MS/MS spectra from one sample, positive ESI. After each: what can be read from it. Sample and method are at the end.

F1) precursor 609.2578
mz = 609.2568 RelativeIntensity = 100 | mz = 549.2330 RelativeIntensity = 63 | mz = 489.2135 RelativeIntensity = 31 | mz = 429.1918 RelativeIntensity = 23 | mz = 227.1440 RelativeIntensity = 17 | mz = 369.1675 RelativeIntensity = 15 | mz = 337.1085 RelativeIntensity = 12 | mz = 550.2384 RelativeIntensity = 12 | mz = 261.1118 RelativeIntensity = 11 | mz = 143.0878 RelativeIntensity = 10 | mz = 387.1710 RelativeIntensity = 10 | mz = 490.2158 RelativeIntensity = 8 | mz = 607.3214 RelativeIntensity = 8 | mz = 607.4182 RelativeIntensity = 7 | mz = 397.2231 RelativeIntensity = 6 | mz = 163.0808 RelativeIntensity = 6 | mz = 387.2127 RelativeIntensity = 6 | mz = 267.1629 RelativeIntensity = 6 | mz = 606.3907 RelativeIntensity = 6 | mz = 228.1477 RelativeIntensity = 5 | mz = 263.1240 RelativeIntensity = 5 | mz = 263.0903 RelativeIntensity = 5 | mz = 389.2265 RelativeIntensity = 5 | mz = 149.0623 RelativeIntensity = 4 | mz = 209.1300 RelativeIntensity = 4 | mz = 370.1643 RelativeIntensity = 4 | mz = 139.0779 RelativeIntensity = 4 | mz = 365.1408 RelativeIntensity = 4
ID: Ion C28H42NaO13+, likely [M+Na]+ of C28H42O13; structure open. A better scan would help confirm this. Elutes at 5.3 min.
Annotated peaks: m/z 609.2568 precursor; m/z 429.1918 C22H30NaO7+ (C6H12O6 lost); m/z 389.2265 C21H34NaO5+; m/z 369.1675 C20H26NaO5+; m/z 337.1085 C11H22NaO10+; m/z 263.1240 C13H20NaO4+; m/z 227.1440 C16H19O+

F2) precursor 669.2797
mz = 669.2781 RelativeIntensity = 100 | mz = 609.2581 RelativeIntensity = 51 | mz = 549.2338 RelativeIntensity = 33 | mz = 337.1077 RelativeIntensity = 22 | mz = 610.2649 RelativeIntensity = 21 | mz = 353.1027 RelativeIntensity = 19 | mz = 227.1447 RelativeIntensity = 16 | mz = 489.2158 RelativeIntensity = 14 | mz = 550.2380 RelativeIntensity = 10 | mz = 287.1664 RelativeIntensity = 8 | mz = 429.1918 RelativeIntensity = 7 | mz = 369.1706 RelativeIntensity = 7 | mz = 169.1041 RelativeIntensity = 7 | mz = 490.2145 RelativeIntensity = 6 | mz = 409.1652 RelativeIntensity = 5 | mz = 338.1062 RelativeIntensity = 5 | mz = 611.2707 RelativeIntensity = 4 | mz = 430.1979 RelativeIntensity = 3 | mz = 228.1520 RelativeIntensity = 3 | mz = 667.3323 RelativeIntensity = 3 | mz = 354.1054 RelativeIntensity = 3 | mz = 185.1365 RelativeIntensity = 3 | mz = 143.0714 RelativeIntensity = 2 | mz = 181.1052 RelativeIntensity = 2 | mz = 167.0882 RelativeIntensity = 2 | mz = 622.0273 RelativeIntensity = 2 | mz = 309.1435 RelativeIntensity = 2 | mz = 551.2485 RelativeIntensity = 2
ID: Tentative composition C30H46NaO15+. Elutes at 5.3 min.
Annotated peaks: m/z 669.2781 precursor; m/z 429.1918 C22H30NaO7+; m/z 409.1652 C15H30NaO11+; m/z 369.1706 C20H26NaO5+; m/z 287.1664 C18H23O3+; m/z 227.1447 C16H19O+; m/z 181.1052 C7H17O5+; m/z 143.0714 C7H11O3+

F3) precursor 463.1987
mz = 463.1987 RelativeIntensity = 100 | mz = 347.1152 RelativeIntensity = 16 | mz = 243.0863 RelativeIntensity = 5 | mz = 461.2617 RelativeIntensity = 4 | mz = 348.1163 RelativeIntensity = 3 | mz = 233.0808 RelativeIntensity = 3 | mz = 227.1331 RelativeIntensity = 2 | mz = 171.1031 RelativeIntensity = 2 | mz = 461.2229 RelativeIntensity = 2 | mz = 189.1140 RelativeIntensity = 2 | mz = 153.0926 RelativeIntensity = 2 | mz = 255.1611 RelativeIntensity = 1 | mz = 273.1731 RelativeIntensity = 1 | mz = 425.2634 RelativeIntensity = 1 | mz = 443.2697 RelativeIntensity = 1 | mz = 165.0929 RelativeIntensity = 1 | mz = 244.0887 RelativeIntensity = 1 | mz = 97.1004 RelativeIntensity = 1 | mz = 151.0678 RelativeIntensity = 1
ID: Tentative composition C22H32NaO9+. A better scan would help confirm this. Elutes at 5.4 min.

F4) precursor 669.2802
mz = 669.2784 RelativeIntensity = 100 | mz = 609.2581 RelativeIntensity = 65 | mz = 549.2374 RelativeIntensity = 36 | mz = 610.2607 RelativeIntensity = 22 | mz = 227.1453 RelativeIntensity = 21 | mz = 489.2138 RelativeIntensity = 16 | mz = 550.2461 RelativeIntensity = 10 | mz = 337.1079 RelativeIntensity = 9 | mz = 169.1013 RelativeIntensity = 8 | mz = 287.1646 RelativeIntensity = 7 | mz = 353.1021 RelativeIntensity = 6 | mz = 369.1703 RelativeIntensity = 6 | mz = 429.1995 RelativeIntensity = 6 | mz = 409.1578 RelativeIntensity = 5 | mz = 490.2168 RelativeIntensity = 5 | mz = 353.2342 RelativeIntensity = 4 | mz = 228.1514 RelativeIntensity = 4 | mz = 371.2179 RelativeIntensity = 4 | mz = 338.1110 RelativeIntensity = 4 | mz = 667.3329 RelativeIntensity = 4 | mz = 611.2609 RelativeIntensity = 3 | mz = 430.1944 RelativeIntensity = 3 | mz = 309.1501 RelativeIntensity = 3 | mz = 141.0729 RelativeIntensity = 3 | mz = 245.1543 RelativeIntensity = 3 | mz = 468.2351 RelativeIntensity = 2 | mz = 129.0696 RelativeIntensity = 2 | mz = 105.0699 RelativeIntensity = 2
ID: Tentative composition C30H46NaO15+. A better scan would help confirm this. Elutes at 5.4 min.
Annotated peaks: m/z 669.2784 precursor; m/z 489.2138 C24H34NaO9+ (C6H12O6 lost); m/z 429.1995 C17H33O12+; m/z 409.1578 C13H29O14+; m/z 369.1703 C20H26NaO5+; m/z 227.1453 C16H19O+; m/z 169.1013 C13H13+

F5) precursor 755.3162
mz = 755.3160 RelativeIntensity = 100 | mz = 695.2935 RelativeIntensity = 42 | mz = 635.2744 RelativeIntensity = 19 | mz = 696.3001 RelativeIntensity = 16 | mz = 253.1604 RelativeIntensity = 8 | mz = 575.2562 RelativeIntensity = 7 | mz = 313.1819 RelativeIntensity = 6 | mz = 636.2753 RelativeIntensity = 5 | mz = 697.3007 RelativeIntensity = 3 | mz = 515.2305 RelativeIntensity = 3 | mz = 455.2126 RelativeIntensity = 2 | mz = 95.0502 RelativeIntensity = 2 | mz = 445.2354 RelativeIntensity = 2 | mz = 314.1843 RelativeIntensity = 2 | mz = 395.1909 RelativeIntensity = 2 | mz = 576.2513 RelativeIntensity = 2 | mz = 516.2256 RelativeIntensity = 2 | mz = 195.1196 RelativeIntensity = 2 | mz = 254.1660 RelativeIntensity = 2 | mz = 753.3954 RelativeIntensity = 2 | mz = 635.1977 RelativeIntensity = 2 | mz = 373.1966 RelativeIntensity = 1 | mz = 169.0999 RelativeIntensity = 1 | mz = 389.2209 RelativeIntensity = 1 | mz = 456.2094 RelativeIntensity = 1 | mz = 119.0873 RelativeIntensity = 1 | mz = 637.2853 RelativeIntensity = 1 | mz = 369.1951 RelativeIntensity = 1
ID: Tentative composition C34H52NaO17+. Elutes at 5.5 min.
Annotated peaks: m/z 755.3160 precursor; m/z 313.1819 C20H25O3+; m/z 253.1604 C18H21O+; m/z 95.0502 C6H7O+

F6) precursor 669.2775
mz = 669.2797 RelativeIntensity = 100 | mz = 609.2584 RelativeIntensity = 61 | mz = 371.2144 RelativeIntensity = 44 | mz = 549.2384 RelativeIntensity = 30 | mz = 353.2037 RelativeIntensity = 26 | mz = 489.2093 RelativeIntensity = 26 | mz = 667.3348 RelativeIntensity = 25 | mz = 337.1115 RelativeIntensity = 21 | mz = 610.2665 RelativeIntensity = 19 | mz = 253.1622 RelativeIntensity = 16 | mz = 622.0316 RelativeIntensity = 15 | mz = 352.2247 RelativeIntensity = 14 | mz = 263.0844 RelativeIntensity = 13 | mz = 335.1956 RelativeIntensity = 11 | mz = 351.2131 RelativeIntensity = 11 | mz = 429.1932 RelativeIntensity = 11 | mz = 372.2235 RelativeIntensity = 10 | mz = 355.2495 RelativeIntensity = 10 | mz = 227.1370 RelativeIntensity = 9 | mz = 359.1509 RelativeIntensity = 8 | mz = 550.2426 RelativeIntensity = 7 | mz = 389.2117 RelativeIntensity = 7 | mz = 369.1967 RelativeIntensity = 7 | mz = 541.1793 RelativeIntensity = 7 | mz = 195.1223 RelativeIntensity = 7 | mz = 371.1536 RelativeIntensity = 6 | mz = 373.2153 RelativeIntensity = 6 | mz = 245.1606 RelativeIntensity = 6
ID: Ion C30H46NaO15+, likely [M+Na]+ of C30H46O15; structure open. Elutes at 5.5 min.
Annotated peaks: m/z 669.2797 precursor; m/z 549.2384 C28H37O11+ (C2H9NaO4 lost); m/z 489.2093 C24H34NaO9+ (C6H12O6 lost); m/z 389.2117 C17H34NaO8+; m/z 371.1536 C14H27O11+; m/z 335.1956 C21H28NaO2+; m/z 195.1223 C8H19O5+

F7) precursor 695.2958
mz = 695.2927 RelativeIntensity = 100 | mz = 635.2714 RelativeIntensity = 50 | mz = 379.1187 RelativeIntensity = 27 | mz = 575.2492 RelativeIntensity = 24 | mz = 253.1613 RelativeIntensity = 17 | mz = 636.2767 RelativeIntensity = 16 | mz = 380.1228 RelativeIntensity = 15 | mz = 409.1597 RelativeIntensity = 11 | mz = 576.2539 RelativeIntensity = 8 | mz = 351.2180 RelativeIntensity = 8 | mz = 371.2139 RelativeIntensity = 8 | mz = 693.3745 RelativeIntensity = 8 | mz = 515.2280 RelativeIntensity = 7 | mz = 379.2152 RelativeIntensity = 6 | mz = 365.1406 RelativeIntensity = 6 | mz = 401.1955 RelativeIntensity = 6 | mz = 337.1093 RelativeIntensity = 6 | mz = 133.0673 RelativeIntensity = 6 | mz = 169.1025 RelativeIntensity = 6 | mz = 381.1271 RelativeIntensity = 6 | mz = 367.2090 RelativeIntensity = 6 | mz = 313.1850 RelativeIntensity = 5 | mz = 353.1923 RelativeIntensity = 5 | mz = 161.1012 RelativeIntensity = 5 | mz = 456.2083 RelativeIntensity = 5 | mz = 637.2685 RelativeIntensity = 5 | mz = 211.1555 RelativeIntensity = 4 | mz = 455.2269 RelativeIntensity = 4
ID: Tentative composition C32H48NaO15+. A better scan would help confirm this. Elutes at 5.6 min.
Annotated peaks: m/z 695.2927 precursor; m/z 515.2280 C26H36NaO9+ (C6H12O6 lost); m/z 379.2152 C21H31O6+; m/z 313.1850 C13H29O8+; m/z 253.1613 C18H21O+; m/z 169.1025 C13H13+

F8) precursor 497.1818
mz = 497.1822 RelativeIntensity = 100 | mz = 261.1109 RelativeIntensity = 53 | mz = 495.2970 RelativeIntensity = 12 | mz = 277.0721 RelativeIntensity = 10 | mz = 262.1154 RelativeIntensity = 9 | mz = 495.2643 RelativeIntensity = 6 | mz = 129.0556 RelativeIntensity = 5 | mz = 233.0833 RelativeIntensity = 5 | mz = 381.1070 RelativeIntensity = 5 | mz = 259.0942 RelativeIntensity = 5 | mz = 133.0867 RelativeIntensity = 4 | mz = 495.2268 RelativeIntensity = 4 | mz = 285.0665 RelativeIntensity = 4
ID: Ion C25H30NaO9+, likely [M+Na]+ of C25H30O9; structure open. Class: Benzene and substituted derivatives. A better scan would help confirm this. Elutes at 5.6 min.
Annotated peaks: m/z 497.1822 precursor; m/z 233.0833 C13H13O4+; m/z 133.0867 C6H13O3+; m/z 129.0556 C6H9O3+

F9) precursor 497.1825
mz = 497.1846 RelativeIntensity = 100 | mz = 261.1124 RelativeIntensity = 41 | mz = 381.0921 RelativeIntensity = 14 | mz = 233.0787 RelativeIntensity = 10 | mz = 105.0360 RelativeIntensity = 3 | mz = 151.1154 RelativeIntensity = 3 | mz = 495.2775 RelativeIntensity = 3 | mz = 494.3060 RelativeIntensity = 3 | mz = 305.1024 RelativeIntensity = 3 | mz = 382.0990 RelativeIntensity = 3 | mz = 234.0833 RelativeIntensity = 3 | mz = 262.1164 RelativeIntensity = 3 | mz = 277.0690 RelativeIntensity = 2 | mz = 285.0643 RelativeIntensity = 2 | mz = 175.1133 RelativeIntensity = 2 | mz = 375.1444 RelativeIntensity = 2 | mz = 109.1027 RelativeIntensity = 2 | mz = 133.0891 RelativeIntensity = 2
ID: Ion C25H30NaO9+, likely [M+Na]+ of C25H30O9; structure open. Class: Benzene and substituted derivatives. A better scan would help confirm this. Elutes at 5.6 min.
Annotated peaks: m/z 497.1846 precursor; m/z 381.0921 C19H18NaO7+ (C6H12O2 lost); m/z 285.0643 C12H13O8+; m/z 175.1133 C12H15O+; m/z 109.1027 C8H13+

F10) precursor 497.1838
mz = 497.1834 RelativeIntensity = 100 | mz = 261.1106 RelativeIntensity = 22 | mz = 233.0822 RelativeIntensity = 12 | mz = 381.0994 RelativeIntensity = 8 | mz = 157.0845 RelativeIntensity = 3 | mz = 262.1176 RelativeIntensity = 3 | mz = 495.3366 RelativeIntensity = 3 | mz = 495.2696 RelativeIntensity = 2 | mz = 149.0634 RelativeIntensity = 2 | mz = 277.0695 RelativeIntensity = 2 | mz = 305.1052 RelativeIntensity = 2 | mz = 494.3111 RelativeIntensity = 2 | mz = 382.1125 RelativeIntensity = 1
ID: Ion C25H30NaO9+, likely [M+Na]+ of C25H30O9; structure open. Class: Benzene and substituted derivatives. A better scan would help confirm this. Elutes at 5.6 min.
Annotated peaks: m/z 497.1834 precursor; m/z 381.0994 C19H18NaO7+ (C6H12O2 lost); m/z 305.1052 C16H17O6+ (C9H13NaO3 lost); m/z 233.0822 C13H13O4+

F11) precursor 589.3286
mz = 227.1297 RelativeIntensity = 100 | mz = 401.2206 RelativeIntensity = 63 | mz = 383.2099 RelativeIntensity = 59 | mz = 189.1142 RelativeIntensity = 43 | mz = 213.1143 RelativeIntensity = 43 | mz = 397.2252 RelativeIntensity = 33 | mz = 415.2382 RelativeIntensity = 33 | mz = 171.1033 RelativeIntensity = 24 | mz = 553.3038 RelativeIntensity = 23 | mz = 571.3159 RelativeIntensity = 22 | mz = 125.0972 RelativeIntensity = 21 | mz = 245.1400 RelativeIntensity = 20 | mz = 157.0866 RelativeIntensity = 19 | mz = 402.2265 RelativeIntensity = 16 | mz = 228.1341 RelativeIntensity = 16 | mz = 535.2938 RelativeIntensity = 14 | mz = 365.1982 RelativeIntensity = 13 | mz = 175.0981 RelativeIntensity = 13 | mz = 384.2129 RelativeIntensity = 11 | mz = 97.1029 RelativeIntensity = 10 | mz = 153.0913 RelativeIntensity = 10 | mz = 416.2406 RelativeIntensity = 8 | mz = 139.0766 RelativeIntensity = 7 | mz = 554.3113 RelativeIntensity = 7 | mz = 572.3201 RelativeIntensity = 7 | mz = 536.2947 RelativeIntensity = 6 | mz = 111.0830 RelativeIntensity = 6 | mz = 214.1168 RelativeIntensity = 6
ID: Tentative composition C29H49O12+. This ion alone may not settle the call. Elutes at 5.6 min.
Annotated peaks: m/z 571.3159 C29H47O11+ (H2O lost); m/z 553.3038 C29H45O10+ (2 H2O lost); m/z 535.2938 C29H43O9+ (3 H2O lost); m/z 415.2382 C21H35O8+ (C8H14O4 lost); m/z 401.2206 C20H33O8+ (C9H16O4 lost); m/z 397.2252 C21H33O7+ (C8H16O5 lost); m/z 383.2099 C20H31O7+; m/z 365.1982 C20H29O6+; m/z 245.1400 C12H21O5+; m/z 227.1297 C12H19O4+; m/z 213.1143 C11H17O4+; m/z 189.1142 C9H17O4+; m/z 175.0981 C8H15O4+; m/z 171.1033 C9H15O3+; m/z 157.0866 C8H13O3+; m/z 153.0913 C9H13O2+; m/z 139.0766 C8H11O2+; m/z 125.0972 C8H13O+; m/z 97.1029 C7H13+

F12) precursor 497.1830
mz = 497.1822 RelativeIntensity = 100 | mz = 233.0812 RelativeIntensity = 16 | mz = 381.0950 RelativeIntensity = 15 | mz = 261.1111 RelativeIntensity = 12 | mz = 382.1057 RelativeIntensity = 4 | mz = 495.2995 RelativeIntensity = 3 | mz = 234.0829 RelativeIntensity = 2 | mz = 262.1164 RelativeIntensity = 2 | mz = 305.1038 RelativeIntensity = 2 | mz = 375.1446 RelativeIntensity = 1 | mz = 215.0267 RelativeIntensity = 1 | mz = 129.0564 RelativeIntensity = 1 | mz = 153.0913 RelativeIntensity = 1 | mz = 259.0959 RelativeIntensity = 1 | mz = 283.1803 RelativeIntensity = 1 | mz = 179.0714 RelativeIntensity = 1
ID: Ion C25H30NaO9+, likely [M+Na]+ of C25H30O9; structure open. Class: Benzene and substituted derivatives. A better scan would help confirm this. Elutes at 5.6 min.
Annotated peaks: m/z 497.1822 precursor; m/z 381.0950 C19H18NaO7+ (C6H12O2 lost); m/z 179.0714 C10H11O3+; m/z 153.0913 C9H13O2+; m/z 129.0564 C6H9O3+

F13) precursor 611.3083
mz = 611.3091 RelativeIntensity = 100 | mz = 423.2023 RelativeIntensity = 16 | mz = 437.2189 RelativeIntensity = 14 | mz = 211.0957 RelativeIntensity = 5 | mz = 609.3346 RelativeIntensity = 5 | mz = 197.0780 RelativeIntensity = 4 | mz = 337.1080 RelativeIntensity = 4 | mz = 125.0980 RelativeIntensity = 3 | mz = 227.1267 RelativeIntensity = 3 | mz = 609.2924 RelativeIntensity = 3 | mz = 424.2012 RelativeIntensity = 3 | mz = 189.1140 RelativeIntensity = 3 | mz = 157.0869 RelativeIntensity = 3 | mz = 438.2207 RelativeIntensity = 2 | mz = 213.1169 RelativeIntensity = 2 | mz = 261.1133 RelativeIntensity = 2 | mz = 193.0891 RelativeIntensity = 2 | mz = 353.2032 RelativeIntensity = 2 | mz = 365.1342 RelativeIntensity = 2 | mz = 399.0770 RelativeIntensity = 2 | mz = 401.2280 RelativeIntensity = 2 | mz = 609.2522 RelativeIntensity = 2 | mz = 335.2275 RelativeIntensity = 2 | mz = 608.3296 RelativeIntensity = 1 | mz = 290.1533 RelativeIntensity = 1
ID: Tentative composition C29H48NaO12+. Elutes at 5.6 min.
Annotated peaks: m/z 611.3091 precursor; m/z 401.2280 C22H34NaO5+; m/z 337.1080 C11H22NaO10+; m/z 197.0780 C8H14NaO4+; m/z 189.1140 C9H17O4+; m/z 157.0869 C8H13O3+; m/z 125.0980 C8H13O+

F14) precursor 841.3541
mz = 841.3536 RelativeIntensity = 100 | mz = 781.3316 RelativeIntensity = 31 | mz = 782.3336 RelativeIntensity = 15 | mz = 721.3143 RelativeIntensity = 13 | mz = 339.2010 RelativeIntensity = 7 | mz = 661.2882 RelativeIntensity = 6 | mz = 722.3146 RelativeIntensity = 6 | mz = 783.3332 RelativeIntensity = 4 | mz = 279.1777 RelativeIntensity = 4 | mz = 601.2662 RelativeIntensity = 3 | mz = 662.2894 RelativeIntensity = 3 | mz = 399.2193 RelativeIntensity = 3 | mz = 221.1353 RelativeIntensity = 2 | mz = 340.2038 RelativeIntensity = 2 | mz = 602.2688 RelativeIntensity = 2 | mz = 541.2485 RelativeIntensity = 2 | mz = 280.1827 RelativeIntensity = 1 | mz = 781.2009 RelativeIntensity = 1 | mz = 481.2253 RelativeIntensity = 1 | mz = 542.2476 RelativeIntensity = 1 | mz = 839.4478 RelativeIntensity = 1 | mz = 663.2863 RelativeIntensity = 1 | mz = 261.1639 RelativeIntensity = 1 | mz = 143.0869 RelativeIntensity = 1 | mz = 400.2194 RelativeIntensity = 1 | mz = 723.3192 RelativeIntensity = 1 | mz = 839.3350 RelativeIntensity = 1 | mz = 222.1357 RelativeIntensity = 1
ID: Losses from the precursor: C2H4O2 to 781.3316, C6H12O6 to 661.2882. Elutes at 5.7 min.

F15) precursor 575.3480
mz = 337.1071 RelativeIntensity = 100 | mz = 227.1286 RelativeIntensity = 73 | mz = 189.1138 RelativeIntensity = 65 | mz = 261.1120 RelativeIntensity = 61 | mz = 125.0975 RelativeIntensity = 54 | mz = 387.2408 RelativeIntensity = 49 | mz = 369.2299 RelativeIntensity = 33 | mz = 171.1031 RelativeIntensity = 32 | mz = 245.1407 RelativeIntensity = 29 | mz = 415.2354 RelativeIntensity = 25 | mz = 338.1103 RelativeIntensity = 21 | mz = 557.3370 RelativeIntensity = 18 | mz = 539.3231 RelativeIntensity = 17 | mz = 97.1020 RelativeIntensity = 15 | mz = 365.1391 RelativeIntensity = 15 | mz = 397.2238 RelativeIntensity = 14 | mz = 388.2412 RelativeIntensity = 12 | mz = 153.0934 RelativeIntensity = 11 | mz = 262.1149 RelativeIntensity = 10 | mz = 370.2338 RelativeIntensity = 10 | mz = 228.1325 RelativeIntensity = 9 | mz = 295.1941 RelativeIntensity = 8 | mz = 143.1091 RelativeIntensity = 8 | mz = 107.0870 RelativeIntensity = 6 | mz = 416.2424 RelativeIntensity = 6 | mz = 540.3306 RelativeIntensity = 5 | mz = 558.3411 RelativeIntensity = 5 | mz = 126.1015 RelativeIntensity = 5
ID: Tentative composition C29H51O11+. A better scan would help confirm this. Elutes at 5.7 min.
Annotated peaks: m/z 557.3370 C29H49O10+ (H2O lost); m/z 539.3231 C29H47O9+ (2 H2O lost); m/z 415.2354 C21H35O8+ (C8H16O3 lost); m/z 397.2238 C21H33O7+ (C8H18O4 lost); m/z 387.2408 C20H35O7+ (C9H16O4 lost); m/z 369.2299 C20H33O6+; m/z 295.1941 C17H27O4+; m/z 261.1120 C15H17O4+; m/z 245.1407 C12H21O5+; m/z 227.1286 C12H19O4+; m/z 189.1138 C9H17O4+; m/z 171.1031 C9H15O3+; m/z 125.0975 C8H13O+; m/z 107.0870 C8H11+; m/z 97.1020 C7H13+

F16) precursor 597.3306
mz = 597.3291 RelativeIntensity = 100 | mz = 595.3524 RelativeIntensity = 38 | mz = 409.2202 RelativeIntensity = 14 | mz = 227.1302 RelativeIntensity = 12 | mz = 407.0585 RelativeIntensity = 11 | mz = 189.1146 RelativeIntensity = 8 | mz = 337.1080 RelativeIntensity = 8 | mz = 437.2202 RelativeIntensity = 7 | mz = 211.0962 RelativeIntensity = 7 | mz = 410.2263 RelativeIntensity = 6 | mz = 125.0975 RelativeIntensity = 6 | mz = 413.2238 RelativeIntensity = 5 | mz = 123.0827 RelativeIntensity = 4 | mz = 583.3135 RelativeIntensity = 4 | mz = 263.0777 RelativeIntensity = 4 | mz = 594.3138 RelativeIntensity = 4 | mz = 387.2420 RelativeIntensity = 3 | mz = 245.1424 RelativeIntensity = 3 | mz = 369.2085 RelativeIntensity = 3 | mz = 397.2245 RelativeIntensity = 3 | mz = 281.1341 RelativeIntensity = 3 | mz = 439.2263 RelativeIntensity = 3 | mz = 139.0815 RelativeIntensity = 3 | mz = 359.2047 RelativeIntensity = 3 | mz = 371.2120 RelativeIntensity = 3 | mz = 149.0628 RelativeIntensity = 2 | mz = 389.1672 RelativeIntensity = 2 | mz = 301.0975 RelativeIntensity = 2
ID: Ion formula C29H50NaO11+; adduct and structure open. Class: Glycerolipids. A better scan would help confirm this. Elutes at 5.7 min.
Annotated peaks: m/z 597.3291 precursor; m/z 583.3135 C28H48NaO11+ (CH2 lost); m/z 439.2263 C21H36NaO8+ (C8H14O3 lost); m/z 437.2202 C21H34NaO8+ (C8H16O3 lost); m/z 387.2420 C20H35O7+; m/z 369.2085 C16H33O9+; m/z 337.1080 C11H22NaO10+; m/z 263.0777 C10H15O8+; m/z 227.1302 C12H19O4+; m/z 189.1146 C9H17O4+; m/z 125.0975 C8H13O+

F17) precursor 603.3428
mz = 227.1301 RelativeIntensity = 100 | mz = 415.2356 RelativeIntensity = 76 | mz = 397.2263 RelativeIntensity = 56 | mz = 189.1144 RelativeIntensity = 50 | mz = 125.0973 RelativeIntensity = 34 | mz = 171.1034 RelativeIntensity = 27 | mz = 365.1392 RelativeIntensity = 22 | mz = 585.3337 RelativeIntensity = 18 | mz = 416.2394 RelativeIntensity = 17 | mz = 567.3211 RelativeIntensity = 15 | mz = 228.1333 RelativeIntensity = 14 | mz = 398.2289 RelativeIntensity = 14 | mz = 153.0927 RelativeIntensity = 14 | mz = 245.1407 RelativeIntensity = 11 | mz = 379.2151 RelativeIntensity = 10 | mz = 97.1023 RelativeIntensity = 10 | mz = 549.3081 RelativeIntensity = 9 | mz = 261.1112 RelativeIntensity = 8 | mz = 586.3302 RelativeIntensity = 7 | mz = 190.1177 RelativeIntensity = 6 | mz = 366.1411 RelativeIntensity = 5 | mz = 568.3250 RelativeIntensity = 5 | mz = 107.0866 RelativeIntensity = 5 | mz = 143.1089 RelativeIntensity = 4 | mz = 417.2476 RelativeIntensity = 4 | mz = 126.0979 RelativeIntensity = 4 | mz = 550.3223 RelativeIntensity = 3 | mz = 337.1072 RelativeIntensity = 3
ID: Tentative composition C30H51O12+. Elutes at 5.8 min.
Annotated peaks: m/z 585.3337 C30H49O11+ (H2O lost); m/z 567.3211 C30H47O10+ (2 H2O lost); m/z 549.3081 C30H45O9+ (3 H2O lost); m/z 415.2356 C21H35O8+ (C9H16O4 lost); m/z 397.2263 C21H33O7+; m/z 379.2151 C21H31O6+; m/z 261.1112 C15H17O4+; m/z 245.1407 C12H21O5+; m/z 227.1301 C12H19O4+; m/z 189.1144 C9H17O4+; m/z 171.1034 C9H15O3+; m/z 153.0927 C9H13O2+; m/z 125.0973 C8H13O+; m/z 107.0866 C8H11+; m/z 97.1023 C7H13+

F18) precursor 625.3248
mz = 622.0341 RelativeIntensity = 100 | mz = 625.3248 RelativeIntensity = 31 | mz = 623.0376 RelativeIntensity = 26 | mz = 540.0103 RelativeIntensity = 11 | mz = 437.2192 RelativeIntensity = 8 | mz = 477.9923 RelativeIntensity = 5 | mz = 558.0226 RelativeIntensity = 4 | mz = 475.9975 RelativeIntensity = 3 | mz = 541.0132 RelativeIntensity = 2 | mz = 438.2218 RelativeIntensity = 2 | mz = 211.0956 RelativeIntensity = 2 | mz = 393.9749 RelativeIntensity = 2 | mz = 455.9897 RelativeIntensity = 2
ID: Tentative composition C30H50NaO12+. A better scan would help confirm this. Some main peaks are unassigned, so the spectrum may be mixed. Elutes at 5.8 min.

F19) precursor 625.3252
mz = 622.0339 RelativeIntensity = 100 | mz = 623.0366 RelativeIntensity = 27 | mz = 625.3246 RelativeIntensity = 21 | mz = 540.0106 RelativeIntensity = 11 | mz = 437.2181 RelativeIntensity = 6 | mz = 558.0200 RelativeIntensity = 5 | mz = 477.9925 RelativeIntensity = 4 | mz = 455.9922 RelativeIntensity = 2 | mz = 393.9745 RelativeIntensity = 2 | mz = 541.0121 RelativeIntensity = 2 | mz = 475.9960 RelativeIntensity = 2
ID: Tentative composition C30H50NaO12+. A better scan would help confirm this. Some main peaks are unassigned, so the spectrum may be mixed. Elutes at 5.8 min.

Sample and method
Organism or sample type: Homo sapiens
Mass spectrometer: maXis
Study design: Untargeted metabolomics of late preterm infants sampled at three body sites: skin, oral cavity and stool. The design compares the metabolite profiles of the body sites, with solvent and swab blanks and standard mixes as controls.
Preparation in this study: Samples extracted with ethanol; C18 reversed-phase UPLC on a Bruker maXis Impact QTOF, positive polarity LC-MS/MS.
Material: skin swab
Method: C18 RP-UPLC maXis Impact positive mode
Clinical group: healthy late preterm infant
Keywords: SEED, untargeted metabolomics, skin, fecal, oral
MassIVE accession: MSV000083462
